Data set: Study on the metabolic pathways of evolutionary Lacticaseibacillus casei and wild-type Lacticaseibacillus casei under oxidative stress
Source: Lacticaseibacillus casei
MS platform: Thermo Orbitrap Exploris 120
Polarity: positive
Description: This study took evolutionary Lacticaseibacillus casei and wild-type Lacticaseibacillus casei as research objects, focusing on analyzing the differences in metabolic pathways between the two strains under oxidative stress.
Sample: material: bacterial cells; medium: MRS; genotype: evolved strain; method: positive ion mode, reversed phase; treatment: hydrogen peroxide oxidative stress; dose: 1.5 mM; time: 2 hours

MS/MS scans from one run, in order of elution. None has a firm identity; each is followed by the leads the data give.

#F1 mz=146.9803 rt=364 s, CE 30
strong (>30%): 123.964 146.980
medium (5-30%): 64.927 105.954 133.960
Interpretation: Likely inorganic or metal-containing ion.

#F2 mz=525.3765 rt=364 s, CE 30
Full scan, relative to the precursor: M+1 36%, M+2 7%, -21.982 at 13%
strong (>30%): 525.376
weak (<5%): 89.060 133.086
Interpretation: Ion C28H54NaO7+, likely [M+Na]+ of C28H54O7; structure open. Another ion of the same compound would help confirm this.

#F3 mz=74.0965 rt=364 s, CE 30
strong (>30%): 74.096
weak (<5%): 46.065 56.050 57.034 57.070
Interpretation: Fragment formulas: 57.070 C4H9+, 46.065 C2H8N+. The ion is C4H12N+. The spectrum may be mixed.

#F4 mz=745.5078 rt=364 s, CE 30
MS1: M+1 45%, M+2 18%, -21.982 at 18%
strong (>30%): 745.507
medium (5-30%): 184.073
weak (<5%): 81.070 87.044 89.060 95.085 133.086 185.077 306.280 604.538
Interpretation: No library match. Formula: undetermined. Small ions: 133.086 C6H13O3+, 95.085 C7H11+, 89.060 C4H9O2+, 87.044 C4H7O2+, 81.070 C6H9+. Often a marker: 89.060 (polyethylene glycol unit); isomers are possible.

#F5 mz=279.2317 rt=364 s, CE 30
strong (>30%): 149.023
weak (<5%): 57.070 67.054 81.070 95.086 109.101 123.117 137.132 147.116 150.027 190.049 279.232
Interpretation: The ion is C18H31O2+. Possibly formed in the source. Some main peaks are unassigned, so the spectrum may be mixed. The spectrum may be mixed.

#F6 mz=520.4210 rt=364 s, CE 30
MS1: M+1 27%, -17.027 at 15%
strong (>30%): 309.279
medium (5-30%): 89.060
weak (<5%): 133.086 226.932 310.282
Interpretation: Ion C28H58NO7+, likely [M+NH4]+ of C28H54O7; structure open. Some main peaks are unassigned, so the spectrum may be mixed.

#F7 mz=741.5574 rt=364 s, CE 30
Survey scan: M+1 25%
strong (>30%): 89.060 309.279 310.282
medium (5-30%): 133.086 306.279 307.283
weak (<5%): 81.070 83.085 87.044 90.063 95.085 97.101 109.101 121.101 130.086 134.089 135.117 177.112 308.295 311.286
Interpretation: Ion C38H78NO12+, likely [M+NH4]+ of C38H74O12; structure open. What was isolated is the M+1 isotope of that ion.

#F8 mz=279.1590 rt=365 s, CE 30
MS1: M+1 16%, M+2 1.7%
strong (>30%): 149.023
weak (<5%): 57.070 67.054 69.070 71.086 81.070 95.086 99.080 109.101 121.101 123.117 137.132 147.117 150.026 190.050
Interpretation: Assigned ions: 149.023 C8H5O3+, 95.086 C7H11+, 81.070 C6H9+. [M+H]+ of C16H22O4; a weak lead is Dibutyl phthalate, CCCCOC(=O)c1ccccc1C(=O)OCCCC or something close to it.
Possible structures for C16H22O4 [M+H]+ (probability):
Dibutyl phthalate, CCCCOC(=O)c1ccccc1C(=O)OCCCC, p=0.67
Diisobutyl phthalate, CC(C)COC(=O)c1ccccc1C(=O)OCC(C)C, p=0.08
something else, p=0.25

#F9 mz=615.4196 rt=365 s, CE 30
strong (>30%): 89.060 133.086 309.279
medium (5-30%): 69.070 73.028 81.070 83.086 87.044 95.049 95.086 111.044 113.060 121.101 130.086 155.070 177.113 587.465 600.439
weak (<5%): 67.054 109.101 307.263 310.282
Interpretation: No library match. Tentative formulas, best first: C32H59N2O9+ (90% of fragment height). Small ions: 133.086 C6H13O3+, 130.086 C6H12NO2+, 111.044 C6H7O2+, 95.086 C7H11+, 89.060 C4H9O2+, 87.044 C4H7O2+, 81.070 C6H9+, 73.028 C3H5O2+. Often a marker: 133.086 (polyethylene glycol unit), 89.060 (polyethylene glycol unit); isomers are possible. The spectrum may be mixed.

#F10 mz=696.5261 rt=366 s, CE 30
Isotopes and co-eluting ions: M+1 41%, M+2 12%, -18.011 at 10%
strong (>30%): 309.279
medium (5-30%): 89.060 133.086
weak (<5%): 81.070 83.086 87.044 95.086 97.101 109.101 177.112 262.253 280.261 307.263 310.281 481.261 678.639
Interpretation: Peaks explained: 309.279 C20H37O2+, 133.086 C6H13O3+, 89.060 C4H9O2+. [M+NH4]+ of C36H70O11; a weak lead is CCCCCCCCC=CCCCCCCCC(=O)OCCOCCOCCOCCOCCOCCOCCOCCOCCO or something close to it.
Possible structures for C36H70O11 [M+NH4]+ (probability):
CCCCCCCCC=CCCCCCCCC(=O)OCCOCCOCCOCCOCCOCCOCCOCCOCCO, p=0.65
something else, p=0.35

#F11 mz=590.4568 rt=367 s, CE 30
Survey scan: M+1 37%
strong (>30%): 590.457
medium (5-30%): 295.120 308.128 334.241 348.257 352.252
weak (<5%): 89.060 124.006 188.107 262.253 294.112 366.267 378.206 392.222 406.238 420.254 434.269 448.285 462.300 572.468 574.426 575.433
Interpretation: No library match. Formula: undetermined. Small ions: 89.060 C4H9O2+. Often a marker: 89.060 (polyethylene glycol unit); isomers are possible.

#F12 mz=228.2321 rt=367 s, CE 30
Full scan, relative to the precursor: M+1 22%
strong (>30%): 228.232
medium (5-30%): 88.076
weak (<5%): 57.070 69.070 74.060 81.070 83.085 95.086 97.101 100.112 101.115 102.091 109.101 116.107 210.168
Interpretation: Main product ions: 102.091 C5H12NO+, 88.076 C4H10NO+. [M+H]+ of C14H29NO; probably Tetradecanamide, CCCCCCCCCCCCCC(N)=O or a near isomer.
Possible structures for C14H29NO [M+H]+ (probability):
Tetradecanamide, CCCCCCCCCCCCCC(N)=O, p=0.77
something else, p=0.23

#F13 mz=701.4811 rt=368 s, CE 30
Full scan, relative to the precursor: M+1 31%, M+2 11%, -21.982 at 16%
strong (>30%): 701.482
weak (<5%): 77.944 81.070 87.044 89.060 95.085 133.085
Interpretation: The ion is C36H70NaO11+. Class: Fatty Acyls. Another ion of the same compound would help confirm this.

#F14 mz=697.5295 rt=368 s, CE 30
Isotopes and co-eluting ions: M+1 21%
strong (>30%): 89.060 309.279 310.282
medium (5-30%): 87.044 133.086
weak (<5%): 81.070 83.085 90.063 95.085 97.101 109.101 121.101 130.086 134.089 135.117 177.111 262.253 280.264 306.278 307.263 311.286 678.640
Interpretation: [M+NH4]+ of C36H70O11; a weak lead is CCCCCCCCC=CCCCCCCCC(=O)OCCOCCOCCOCCOCCOCCOCCOCCOCCO or something close to it. What was isolated is the M+1 isotope of that ion.

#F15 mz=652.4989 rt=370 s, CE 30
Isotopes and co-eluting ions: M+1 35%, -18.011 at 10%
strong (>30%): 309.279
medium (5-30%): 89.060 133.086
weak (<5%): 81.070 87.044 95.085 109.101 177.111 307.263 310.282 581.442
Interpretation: [M+NH4]+ of C34H66O10; a weak lead is CCCCCCCCC=CCCCCCCCC(=O)OCCOCCOCCOCCOCCOCCOCCOCCO or something close to it. Class: Fatty Acyls.
Possible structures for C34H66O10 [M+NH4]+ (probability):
CCCCCCCCC=CCCCCCCCC(=O)OCCOCCOCCOCCOCCOCCOCCOCCO, p=0.59
something else, p=0.41

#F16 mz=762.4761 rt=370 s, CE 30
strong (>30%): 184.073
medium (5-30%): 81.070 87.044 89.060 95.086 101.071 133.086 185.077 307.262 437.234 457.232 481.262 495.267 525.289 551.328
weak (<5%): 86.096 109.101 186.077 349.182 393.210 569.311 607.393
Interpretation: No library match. Formula: undetermined. Small ions: 133.086 C6H13O3+, 101.071 C4H9N2O+, 95.086 C7H11+, 89.060 C4H9O2+, 87.044 C4H7O2+, 81.070 C6H9+. Often a marker: 89.060 (polyethylene glycol unit); isomers are possible. The spectrum may be mixed.

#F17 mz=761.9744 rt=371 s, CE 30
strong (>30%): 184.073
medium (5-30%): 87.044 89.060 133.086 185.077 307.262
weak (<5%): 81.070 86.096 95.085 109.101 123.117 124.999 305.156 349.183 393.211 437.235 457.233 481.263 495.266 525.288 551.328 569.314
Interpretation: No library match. Formula: undetermined. Small ions: 133.086 C6H13O3+, 89.060 C4H9O2+, 87.044 C4H7O2+. Often a marker: 89.060 (polyethylene glycol unit); isomers are possible. The spectrum may be mixed.

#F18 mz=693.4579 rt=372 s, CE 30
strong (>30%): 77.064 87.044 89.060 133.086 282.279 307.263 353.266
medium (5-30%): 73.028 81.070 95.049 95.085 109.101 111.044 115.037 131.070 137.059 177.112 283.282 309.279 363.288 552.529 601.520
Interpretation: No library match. Formula: undetermined. Small ions: 133.086 C6H13O3+, 111.044 C6H7O2+, 109.101 C8H13+, 95.085 C7H11+, 89.060 C4H9O2+, 87.044 C4H7O2+, 81.070 C6H9+, 73.028 C3H5O2+. Often a marker: 133.086 (polyethylene glycol unit), 89.060 (polyethylene glycol unit); isomers are possible. The spectrum may be mixed.

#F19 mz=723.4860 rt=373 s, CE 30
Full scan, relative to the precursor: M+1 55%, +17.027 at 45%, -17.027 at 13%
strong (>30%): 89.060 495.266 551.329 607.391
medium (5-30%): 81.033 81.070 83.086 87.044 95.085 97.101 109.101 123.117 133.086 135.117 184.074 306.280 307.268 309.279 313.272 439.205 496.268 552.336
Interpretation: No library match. Formula: undetermined. Small ions: 133.086 C6H13O3+, 123.117 C9H15+, 109.101 C8H13+, 97.101 C7H13+, 95.085 C7H11+, 89.060 C4H9O2+, 87.044 C4H7O2+, 81.070 C6H9+. Often a marker: 133.086 (polyethylene glycol unit), 89.060 (polyethylene glycol unit); isomers are possible.

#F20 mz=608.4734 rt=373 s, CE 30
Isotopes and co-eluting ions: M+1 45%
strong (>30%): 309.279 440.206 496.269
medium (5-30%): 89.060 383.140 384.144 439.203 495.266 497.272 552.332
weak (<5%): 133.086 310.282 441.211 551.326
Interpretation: Ion C32H66NO9+, likely [M+NH4]+ of C32H62O9; structure open. Some main peaks are unassigned, so the spectrum may be mixed.

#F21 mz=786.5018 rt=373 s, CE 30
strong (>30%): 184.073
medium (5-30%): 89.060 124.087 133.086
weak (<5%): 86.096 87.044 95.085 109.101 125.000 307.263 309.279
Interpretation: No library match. Formula: undetermined. Small ions: 133.086 C6H13O3+, 124.087 C6H10N3+, 89.060 C4H9O2+. The spectrum may be mixed.

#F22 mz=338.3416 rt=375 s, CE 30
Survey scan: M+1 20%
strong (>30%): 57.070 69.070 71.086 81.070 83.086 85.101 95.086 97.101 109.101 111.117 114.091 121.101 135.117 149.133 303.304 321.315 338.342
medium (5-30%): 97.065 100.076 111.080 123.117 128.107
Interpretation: Main product ions: 97.101 C7H13+, 83.086 C6H11+. Ion C22H44NO+, likely [M+H]+ of C22H43NO; structure open. Class: Fatty Acyls.
